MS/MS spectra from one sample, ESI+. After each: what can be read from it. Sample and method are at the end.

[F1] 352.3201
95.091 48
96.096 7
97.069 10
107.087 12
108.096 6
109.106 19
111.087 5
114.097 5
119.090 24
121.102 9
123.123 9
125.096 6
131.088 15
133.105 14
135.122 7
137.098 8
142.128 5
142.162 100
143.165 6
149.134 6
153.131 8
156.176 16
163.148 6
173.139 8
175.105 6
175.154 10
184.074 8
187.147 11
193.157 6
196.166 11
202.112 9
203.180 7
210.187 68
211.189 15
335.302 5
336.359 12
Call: Ion formula C22H42NO2+; adduct and structure open. This scan alone may not settle the call. Much of the strong signal is not assigned to this ion. RT 7.0 min.

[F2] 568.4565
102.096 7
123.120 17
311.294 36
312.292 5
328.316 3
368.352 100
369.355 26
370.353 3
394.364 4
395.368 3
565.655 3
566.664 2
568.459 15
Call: Tentative composition C33H62NO6+. This scan alone may not settle the call. RT 7.4 min.

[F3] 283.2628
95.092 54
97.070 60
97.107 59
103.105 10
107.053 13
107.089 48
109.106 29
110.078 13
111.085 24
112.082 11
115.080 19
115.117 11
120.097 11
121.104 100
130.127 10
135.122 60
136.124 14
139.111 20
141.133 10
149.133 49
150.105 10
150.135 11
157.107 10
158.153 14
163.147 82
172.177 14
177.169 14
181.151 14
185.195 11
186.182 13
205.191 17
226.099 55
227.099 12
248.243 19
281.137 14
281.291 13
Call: Ion formula C18H35O2+; adduct and structure open. Much of the strong signal is not assigned to this ion. RT 7.8 min.

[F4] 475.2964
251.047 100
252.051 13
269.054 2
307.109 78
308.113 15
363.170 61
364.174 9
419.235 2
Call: C28H44O4P+; most likely C28H43O4P as [M+H]+. No structure assigned. Likely class: Organic phosphoric acids and derivatives. (p = 0.90). RT 7.0 min.
Candidates for C28H43O4P [M+H]+, with the chance of each: bis(2,4-ditert-butylphenyl) hydrogen phosphate, CC(C)(C)c1ccc(OP(=O)(O)Oc2ccc(C(C)(C)C)cc2C(C)(C)C)c(C(C)(C)C)c1 (30%); bis(2,6-ditert-butylphenyl) hydrogen phosphate, CC(C)(C)c1cccc(C(C)(C)C)c1OP(=O)(O)Oc1c(C(C)(C)C)cccc1C(C)(C)C (7%); CC(C)(C)CC(C)(C)c1ccc(OP(=O)(O)Oc2ccc(C(C)(C)CC(C)(C)C)cc2)cc1 (4%); bis(3,5-ditert-butylphenyl) hydrogen phosphate, CC(C)(C)c1cc(OP(=O)(O)Oc2cc(C(C)(C)C)cc(C(C)(C)C)c2)cc(C(C)(C)C)c1 (3%); something else (56%)
Fragment ions: 307.109 C16H20O4P+; 251.047 C12H12O4P+

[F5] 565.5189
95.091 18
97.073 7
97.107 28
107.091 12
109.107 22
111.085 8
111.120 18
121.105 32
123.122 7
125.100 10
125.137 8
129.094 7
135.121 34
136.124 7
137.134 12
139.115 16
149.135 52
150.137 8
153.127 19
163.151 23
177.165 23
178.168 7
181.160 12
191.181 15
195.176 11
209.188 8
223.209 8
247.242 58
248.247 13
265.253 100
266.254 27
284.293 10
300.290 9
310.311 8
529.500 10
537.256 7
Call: Ion formula C36H69O4+; adduct and structure open. This scan alone may not settle the call. RT 7.8 min.

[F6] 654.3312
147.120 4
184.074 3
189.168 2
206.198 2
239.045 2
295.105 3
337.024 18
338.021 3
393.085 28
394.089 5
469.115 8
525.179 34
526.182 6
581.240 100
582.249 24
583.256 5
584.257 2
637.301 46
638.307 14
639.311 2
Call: Tentative composition C33H54NO8P2+. This scan alone may not settle the call. RT 7.5 min.

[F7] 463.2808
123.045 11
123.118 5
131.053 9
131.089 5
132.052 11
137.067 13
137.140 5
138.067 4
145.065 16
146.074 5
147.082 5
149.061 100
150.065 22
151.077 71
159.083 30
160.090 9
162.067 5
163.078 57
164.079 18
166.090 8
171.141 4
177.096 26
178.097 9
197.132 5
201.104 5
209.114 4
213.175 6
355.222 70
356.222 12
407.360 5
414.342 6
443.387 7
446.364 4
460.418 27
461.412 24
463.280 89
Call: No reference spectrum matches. No confident formula. Low-mass fragments fit 151.077 C9H11O2+, 123.045 C7H7O2+. RT 7.7 min.

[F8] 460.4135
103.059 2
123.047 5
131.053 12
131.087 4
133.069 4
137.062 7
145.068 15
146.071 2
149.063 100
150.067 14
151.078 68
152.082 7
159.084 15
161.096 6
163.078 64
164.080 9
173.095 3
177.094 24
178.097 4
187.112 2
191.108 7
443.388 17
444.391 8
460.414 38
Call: Tentative composition C30H54NO2+. This spectrum alone may not be enough to confirm it. Much of the strong signal is not assigned to this ion. RT 7.8 min.

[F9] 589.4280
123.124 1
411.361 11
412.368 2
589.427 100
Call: [M+Na]+ of C30H62O9; a weak lead is CCCCCCCCCCCCCCOCCOCCOCCOCCOCCOCCOCCOCCO or something close to it. This ion alone may not settle the call. (p = 0.53). RT 7.3 min.

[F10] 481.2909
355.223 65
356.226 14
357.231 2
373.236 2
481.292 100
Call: Tentative composition C28H42NaO5+. This scan alone may not settle the call. RT 7.3 min.

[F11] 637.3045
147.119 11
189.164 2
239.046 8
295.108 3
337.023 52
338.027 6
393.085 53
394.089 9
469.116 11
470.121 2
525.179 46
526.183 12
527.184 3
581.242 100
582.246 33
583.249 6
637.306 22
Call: Tentative composition C33H51O8P2+. RT 7.5 min.

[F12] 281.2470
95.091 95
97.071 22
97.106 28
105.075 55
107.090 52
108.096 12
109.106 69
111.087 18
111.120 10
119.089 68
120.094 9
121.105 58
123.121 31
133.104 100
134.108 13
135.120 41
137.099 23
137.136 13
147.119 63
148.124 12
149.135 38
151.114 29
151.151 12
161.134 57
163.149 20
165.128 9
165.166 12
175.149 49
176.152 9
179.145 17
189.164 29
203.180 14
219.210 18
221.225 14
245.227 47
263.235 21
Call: Ion formula C18H33O2+; adduct and structure open. This scan alone may not settle the call. Much of the strong signal is not assigned to this ion. RT 7.4 min.

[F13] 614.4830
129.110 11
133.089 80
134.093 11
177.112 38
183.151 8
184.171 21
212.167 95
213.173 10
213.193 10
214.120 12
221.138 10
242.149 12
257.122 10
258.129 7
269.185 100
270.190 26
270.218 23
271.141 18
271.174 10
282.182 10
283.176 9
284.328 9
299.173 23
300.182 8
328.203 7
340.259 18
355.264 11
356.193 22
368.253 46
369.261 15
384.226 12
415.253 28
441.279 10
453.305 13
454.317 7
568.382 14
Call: Tentative composition C31H68NO10+. This scan alone may not settle the call. RT 7.0 min.

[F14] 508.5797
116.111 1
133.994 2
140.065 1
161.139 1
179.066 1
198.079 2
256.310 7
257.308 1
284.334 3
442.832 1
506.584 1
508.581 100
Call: Tentative composition C35H74N+. This scan alone may not settle the call. RT 7.5 min.

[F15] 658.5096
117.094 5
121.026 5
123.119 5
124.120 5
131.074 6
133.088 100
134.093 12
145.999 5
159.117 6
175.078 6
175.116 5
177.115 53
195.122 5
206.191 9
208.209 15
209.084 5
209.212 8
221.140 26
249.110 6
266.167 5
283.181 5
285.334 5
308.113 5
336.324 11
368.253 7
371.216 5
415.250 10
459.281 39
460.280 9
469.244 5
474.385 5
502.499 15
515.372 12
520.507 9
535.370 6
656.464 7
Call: Tentative composition C33H72NO11+. RT 6.9 min.

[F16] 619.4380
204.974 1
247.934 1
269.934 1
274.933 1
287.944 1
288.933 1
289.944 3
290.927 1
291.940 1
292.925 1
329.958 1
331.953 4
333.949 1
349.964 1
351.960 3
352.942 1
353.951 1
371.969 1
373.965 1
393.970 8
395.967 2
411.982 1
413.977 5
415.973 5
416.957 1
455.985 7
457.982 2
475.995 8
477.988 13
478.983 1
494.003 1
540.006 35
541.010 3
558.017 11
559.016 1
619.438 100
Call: Tentative composition C31H64NaO10+. This ion alone may not settle the call. RT 7.0 min.

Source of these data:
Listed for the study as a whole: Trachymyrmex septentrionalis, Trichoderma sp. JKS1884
MS platform: maXis
Sample metadata: material: ants; treatment: untreated (dry); extract: dichloromethane:methanol 2:1; time: day 2
Dataset: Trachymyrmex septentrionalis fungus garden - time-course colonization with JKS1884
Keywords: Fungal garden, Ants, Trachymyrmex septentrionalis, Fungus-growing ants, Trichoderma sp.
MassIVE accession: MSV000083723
